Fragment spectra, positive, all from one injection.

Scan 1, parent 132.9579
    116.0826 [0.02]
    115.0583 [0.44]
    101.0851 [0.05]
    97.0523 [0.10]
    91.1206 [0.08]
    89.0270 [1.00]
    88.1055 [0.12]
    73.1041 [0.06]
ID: Reads as inorganic or metal-containing ion. A better scan would help confirm this. RT = 370 s

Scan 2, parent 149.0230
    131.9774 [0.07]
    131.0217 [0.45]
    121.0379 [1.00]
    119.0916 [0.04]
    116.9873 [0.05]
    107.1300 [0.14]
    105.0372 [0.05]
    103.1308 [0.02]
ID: Ion formula probably C8H5O3+. A better scan would help confirm this. Some main peaks are unassigned, so the spectrum may be mixed. RT = 362 s

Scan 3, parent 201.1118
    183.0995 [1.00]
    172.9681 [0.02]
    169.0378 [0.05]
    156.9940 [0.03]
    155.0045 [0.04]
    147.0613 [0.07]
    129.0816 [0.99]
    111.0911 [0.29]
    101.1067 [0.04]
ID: Ion formula probably C10H17O4+. A better scan would help confirm this. Some main peaks are unassigned, so the spectrum may be mixed. RT = 364 s

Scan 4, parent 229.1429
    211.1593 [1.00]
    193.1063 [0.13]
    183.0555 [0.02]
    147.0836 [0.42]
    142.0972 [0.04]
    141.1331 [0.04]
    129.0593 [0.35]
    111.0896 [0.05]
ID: Ion formula probably C12H21O4+. A better scan would help confirm this. Some main peaks are unassigned, so the spectrum may be mixed. RT = 365 s

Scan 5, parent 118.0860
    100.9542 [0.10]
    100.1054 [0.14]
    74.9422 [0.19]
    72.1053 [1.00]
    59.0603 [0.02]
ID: Ion formula probably C5H12NO2+. Some main peaks are unassigned, so the spectrum may be mixed. RT = 370 s

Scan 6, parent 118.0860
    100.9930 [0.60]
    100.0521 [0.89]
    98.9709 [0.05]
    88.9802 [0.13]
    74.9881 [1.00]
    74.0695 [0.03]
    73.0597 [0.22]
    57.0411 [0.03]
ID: Ion formula probably C5H12NO2+. Some main peaks are unassigned, so the spectrum may be mixed. RT = 366 s

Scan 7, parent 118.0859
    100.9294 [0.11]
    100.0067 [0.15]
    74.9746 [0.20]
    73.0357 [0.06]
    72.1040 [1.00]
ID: Ion formula probably C5H12NO2+. Some main peaks are unassigned, so the spectrum may be mixed. RT = 365 s

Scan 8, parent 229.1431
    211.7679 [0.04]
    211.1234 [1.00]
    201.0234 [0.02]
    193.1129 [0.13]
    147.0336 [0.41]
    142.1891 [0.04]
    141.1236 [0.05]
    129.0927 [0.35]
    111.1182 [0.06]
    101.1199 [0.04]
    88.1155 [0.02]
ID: Ion formula probably C12H21O4+. A better scan would help confirm this. Some main peaks are unassigned, so the spectrum may be mixed. RT = 366 s

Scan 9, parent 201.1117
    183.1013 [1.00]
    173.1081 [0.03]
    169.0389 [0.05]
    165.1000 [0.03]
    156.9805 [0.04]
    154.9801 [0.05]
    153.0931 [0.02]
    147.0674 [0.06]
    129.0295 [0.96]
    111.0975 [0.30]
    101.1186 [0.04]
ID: Ion formula probably C10H17O4+. A better scan would help confirm this. Some main peaks are unassigned, so the spectrum may be mixed. RT = 363 s

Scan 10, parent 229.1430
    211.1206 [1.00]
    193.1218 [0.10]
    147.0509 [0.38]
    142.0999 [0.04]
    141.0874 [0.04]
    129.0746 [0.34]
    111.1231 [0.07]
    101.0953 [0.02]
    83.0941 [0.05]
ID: Composition C12H21O4+; not identified further. A better scan would help confirm this. Some main peaks are unassigned, so the spectrum may be mixed. RT = 370 s

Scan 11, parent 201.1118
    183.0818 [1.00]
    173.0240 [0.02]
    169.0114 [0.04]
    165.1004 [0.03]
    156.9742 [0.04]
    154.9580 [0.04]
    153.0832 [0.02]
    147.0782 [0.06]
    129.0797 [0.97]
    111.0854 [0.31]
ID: Ion formula probably C10H17O4+. A better scan would help confirm this. Some main peaks are unassigned, so the spectrum may be mixed. RT = 366 s

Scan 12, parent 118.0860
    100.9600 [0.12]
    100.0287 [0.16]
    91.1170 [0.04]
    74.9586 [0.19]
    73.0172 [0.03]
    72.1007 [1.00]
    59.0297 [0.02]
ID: Ion formula probably C5H12NO2+. Some main peaks are unassigned, so the spectrum may be mixed. RT = 364 s

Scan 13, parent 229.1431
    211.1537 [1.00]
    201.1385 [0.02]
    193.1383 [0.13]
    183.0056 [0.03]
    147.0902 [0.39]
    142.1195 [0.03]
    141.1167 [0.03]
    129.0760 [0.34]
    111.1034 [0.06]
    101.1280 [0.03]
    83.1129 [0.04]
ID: Composition C12H21O4+; not identified further. A better scan would help confirm this. Some main peaks are unassigned, so the spectrum may be mixed. RT = 364 s

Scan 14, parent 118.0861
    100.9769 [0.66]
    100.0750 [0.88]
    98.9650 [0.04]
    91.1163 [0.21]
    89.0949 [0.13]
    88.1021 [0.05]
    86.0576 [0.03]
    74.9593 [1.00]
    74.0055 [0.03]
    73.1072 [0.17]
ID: Ion formula probably C5H12NO2+. Some main peaks are unassigned, so the spectrum may be mixed. RT = 369 s

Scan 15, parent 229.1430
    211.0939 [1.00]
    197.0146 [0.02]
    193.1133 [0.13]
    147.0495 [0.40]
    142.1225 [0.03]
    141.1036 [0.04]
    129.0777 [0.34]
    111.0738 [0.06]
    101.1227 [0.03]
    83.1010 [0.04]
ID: Ion formula probably C12H21O4+. A better scan would help confirm this. Some main peaks are unassigned, so the spectrum may be mixed. RT = 363 s

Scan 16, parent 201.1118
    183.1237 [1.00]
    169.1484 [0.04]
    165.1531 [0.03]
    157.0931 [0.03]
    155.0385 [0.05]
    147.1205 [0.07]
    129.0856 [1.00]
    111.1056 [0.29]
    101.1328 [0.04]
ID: Ion formula probably C10H17O4+. A better scan would help confirm this. Some main peaks are unassigned, so the spectrum may be mixed. RT = 362 s

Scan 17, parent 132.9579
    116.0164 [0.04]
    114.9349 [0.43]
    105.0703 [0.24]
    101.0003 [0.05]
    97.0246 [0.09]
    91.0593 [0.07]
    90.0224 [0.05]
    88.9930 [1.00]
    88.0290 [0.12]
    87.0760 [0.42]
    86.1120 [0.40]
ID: Reads as inorganic or metal-containing ion. A better scan would help confirm this. RT = 371 s

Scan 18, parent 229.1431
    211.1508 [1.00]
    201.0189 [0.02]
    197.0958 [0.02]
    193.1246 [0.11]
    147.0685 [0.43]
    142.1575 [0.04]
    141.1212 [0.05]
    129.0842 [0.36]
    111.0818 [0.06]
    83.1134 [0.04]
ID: Composition C12H21O4+; not identified further. A better scan would help confirm this. Some main peaks are unassigned, so the spectrum may be mixed. RT = 367 s

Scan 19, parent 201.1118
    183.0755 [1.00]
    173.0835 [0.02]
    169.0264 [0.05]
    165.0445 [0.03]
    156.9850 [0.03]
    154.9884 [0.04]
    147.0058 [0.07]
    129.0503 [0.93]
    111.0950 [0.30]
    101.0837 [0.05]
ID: Ion formula probably C10H17O4+. A better scan would help confirm this. Some main peaks are unassigned, so the spectrum may be mixed. RT = 371 s

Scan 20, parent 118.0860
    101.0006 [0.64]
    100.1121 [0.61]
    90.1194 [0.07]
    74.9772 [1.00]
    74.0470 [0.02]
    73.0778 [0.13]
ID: Ion formula probably C5H12NO2+. Some main peaks are unassigned, so the spectrum may be mixed. RT = 362 s

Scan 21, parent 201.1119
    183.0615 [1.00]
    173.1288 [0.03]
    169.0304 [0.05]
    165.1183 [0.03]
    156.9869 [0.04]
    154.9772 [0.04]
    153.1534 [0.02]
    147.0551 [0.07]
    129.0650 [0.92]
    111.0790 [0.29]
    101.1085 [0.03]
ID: Ion formula probably C10H17O4+. A better scan would help confirm this. Some main peaks are unassigned, so the spectrum may be mixed. RT = 368 s

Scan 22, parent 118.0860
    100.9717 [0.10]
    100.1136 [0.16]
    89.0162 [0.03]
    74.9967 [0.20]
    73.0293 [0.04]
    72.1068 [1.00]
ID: Ion formula probably C5H12NO2+. Some main peaks are unassigned, so the spectrum may be mixed. RT = 368 s

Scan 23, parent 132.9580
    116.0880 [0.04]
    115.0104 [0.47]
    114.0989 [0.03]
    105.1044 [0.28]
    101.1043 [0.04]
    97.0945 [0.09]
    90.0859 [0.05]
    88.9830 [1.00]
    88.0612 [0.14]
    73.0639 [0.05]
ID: Reads as inorganic or metal-containing ion. A better scan would help confirm this. RT = 369 s

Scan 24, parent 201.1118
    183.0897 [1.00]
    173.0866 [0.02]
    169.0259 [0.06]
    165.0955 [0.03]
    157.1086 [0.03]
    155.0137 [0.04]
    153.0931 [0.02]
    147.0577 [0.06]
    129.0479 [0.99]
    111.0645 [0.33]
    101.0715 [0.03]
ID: Ion formula probably C10H17O4+. A better scan would help confirm this. Some main peaks are unassigned, so the spectrum may be mixed. RT = 370 s

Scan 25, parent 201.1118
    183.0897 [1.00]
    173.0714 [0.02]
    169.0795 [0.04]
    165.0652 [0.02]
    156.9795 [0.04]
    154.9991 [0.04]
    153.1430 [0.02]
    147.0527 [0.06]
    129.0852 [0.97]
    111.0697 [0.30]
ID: Ion formula probably C10H17O4+. A better scan would help confirm this. Some main peaks are unassigned, so the spectrum may be mixed. RT = 367 s

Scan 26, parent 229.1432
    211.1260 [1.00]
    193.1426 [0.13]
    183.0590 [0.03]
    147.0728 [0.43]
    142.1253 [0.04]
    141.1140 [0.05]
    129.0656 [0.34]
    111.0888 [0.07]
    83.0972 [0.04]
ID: Ion formula probably C12H21O4+. A better scan would help confirm this. Some main peaks are unassigned, so the spectrum may be mixed. RT = 368 s

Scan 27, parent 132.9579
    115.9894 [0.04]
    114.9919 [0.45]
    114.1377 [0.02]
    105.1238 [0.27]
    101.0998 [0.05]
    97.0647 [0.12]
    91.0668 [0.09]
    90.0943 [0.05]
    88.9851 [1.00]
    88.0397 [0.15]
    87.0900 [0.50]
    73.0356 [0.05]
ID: Reads as inorganic or metal-containing ion. A better scan would help confirm this. RT = 367 s

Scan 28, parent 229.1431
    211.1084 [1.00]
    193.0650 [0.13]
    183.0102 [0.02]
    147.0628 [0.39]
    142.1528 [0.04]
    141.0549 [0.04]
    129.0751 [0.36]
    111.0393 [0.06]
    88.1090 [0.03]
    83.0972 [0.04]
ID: Composition C12H21O4+; not identified further. A better scan would help confirm this. Some main peaks are unassigned, so the spectrum may be mixed. RT = 369 s

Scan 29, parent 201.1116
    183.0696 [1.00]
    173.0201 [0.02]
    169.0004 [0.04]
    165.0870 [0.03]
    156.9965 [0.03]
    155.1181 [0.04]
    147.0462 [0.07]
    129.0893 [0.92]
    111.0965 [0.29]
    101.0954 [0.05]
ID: Ion formula probably C10H17O4+. A better scan would help confirm this. Some main peaks are unassigned, so the spectrum may be mixed. RT = 365 s

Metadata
Sample origin: Homo sapiens
Instrument: LTQ Orbitrap Velos (Thermo Scientific)
Sample: material: maternal plasma
Dataset: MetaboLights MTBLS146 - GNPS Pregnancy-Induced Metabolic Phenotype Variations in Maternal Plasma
